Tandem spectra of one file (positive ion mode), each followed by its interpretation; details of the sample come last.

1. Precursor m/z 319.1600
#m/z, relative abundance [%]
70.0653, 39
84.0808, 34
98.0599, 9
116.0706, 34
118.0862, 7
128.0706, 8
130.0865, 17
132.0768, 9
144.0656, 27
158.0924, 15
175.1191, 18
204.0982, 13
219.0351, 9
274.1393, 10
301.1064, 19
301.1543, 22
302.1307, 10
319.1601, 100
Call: Neutral losses: CH3NO to 274.1393. Fragment formulas: 116.0706 C5H10NO2+, 84.0808 C5H10N+, 70.0653 C4H8N+. Ion C12H23N4O6+, likely [M+H]+ of C12H22N4O6; structure open. Confidence 0.77. Eluted at 19 s.
Candidates for C12H22N4O6 [M+H]+, with the chance of each: Imidazolone A, NC(CCCN=C1NC(=O)C(CC(O)C(O)CO)N1)C(=O)O 0.14 | none of these 0.86

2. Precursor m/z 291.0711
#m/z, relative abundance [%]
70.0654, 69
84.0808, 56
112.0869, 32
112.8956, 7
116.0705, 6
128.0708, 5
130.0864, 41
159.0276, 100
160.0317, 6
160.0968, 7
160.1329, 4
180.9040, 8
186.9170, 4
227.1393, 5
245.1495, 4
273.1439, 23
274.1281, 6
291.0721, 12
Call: Neutral losses: C5H8O4 to 159.0276. Best ion formula, uncertain: C10H12N4NaO5+. This spectrum alone may not be enough to confirm it. Confidence 0.54. Eluted at 17 s.
Candidates for C10H12N4O5 [M+Na]+, with the chance of each: Inosine, O=c1nc[nH]c2c1ncn2C1OC(CO)C(O)C1O 0.29 | none of these 0.71

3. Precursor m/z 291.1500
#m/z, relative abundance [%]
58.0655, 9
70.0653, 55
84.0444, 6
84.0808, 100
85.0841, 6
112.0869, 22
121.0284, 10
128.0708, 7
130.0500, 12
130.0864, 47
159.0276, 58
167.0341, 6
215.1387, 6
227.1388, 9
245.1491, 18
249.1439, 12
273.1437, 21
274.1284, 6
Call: Low-mass fragments fit 130.0500 C5H8NO3+, 84.0808 C5H10N+, 84.0444 C4H6NO+, 70.0653 C4H8N+, 58.0655 C3H8N+. No formula scored well. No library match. Eluted at 19 s.

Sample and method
Organism or sample type: Homo sapiens
Acquired on: Q Exactive
Preparation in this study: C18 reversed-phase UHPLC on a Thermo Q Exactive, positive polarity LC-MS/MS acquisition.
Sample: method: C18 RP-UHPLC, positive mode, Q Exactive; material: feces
Dataset: ONR HumanStudy
MassIVE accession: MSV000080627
